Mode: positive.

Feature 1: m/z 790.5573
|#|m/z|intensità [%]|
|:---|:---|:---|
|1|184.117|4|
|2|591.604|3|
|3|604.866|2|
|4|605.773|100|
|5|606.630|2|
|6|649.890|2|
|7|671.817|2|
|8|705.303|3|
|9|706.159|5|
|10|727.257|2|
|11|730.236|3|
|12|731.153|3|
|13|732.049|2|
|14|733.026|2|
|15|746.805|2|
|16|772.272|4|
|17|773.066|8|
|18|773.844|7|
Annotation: The ion is C42H81NO10P+. This scan alone may not settle the call. Much of the strong signal is not assigned to this ion. Eluted at 5151 s.

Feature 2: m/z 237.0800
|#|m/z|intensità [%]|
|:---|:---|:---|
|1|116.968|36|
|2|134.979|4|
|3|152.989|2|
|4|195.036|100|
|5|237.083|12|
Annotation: Probably not a sample metabolite as such: calcium adduct ion, CaC8H21O3S+. Eluted at 5152 s.

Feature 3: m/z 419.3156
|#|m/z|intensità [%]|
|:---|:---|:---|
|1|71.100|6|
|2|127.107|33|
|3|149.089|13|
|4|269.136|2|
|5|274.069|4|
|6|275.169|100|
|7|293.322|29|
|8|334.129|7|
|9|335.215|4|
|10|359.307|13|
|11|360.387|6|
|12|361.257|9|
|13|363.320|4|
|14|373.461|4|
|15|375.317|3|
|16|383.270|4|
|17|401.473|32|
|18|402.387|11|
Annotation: Best ion formula, uncertain: C26H43O4+. Much of the strong signal is not assigned to this ion. Eluted at 5161 s.

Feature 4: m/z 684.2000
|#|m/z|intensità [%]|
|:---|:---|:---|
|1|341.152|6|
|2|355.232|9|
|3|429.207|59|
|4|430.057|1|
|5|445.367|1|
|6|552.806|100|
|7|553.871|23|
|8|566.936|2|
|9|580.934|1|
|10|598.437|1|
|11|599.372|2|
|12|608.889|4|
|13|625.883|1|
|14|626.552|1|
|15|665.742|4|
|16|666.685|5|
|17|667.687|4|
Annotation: Reads as siloxane background ion. This scan alone may not settle the call. Eluted at 5164 s.

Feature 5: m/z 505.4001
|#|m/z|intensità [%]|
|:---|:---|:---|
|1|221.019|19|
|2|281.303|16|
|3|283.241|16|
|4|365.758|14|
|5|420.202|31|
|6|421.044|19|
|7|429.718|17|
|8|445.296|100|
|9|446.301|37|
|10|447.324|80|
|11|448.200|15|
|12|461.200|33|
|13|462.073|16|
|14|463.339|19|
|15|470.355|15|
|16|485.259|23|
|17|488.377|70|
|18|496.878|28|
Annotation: Best ion formula, uncertain: C30H53N2O4+. Eluted at 5166 s.

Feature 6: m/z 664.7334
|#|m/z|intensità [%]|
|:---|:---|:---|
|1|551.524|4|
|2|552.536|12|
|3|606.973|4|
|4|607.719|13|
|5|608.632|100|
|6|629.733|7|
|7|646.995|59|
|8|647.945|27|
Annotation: Reads as inorganic or metal-containing ion. This scan alone may not settle the call. Eluted at 5168 s.

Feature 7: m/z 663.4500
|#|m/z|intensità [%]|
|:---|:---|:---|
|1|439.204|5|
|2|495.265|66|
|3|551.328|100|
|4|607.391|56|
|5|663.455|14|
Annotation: Likely Tris(2,4-di-tert-butylphenyl)phosphate, CC(C)(C)c1ccc(OP(=O)(Oc2ccc(C(C)(C)C)cc2C(C)(C)C)Oc2ccc(C(C)(C)C)cc2C(C)(C)C)c(C(C)(C)C)c1 (C42H63O4P, [M+H]+). Eluted at 5170 s.
Assigned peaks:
439.204: C26H32O4P+
495.265: C30H40O4P+
551.328: C34H48O4P+
607.391: C38H56O4P+
663.455: C42H64O4P+ precursor
Ranked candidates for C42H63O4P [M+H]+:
Tris(2,4-di-tert-butylphenyl)phosphate, CC(C)(C)c1ccc(OP(=O)(Oc2ccc(C(C)(C)C)cc2C(C)(C)C)Oc2ccc(C(C)(C)C)cc2C(C)(C)C)c(C(C)(C)C)c1, p=80%
tris(3,5-ditert-butylphenyl) phosphate, CC(C)(C)c1cc(OP(=O)(Oc2cc(C(C)(C)C)cc(C(C)(C)C)c2)Oc2cc(C(C)(C)C)cc(C(C)(C)C)c2)cc(C(C)(C)C)c1, p=4%
not listed, p=16%

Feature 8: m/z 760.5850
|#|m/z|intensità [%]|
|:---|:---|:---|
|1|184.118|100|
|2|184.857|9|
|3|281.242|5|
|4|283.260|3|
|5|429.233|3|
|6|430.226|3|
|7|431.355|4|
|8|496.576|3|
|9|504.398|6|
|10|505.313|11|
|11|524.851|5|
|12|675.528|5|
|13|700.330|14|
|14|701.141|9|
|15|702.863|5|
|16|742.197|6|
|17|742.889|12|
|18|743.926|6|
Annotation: The ion is C42H83NO8P+. This scan alone may not settle the call. Much of the strong signal is not assigned to this ion. Eluted at 5172 s.

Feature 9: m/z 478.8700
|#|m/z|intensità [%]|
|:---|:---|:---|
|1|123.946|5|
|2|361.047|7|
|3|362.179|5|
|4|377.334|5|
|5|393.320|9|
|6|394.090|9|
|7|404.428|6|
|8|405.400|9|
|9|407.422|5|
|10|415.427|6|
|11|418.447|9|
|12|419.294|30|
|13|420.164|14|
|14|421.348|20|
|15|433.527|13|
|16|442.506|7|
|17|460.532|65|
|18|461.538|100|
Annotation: Reads as inorganic or metal-containing ion. This scan alone may not settle the call. Eluted at 5175 s.

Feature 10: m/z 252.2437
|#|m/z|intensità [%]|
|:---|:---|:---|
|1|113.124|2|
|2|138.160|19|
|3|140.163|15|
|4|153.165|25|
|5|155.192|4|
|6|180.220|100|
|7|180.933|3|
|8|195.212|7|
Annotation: The ion is C15H30N3+. This scan alone may not settle the call. Much of the strong signal is not assigned to this ion. Eluted at 5176 s.

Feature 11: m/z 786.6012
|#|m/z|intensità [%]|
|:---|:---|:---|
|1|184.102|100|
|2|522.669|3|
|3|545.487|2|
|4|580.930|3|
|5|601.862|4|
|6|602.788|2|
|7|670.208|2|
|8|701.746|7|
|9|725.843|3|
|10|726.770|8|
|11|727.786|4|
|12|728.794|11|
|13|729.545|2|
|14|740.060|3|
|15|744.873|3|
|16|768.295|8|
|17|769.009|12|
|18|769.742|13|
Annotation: Best ion formula, uncertain: C44H85NO8P+. This scan alone may not settle the call. Eluted at 5182 s.

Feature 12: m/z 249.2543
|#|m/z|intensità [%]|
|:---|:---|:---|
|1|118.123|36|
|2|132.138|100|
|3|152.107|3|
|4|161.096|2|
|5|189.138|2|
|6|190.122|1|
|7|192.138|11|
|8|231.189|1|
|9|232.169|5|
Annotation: Low-mass fragments fit 132.138 C7H18NO+, 118.123 C6H16NO+. Eluted at 5185 s.

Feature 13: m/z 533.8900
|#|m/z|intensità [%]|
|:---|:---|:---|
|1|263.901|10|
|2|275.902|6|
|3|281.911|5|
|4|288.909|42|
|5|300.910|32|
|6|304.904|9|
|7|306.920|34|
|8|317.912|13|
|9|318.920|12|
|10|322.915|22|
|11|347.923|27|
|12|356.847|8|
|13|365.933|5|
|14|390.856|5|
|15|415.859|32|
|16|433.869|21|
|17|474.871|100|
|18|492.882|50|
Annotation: Reads as inorganic or metal-containing ion. Eluted at 5187 s.

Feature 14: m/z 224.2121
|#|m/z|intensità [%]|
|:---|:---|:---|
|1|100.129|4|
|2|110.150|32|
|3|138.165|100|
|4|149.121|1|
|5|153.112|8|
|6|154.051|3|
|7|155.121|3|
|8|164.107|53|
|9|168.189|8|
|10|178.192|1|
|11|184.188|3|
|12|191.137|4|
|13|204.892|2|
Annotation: The ion is C13H26N3+. This scan alone may not settle the call. Much of the strong signal is not assigned to this ion. Eluted at 5200 s.

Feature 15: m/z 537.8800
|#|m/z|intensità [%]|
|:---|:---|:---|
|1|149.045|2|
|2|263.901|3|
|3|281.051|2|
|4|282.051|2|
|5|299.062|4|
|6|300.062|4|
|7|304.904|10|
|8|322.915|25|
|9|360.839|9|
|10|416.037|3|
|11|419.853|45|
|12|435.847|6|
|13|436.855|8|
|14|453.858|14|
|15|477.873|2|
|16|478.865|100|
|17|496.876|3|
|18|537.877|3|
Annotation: Reads as inorganic or metal-containing ion. Eluted at 5200 s.

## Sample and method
Source: Homo sapiens
Instrument: LTQ Orbitrap Velos
This injection: method: lipidomics LC-MS/MS positive mode, HSS T3 column, LTQ Orbitrap Velos; treatment: mock infection; time: 24 h; material: primary human airway epithelial cells
Data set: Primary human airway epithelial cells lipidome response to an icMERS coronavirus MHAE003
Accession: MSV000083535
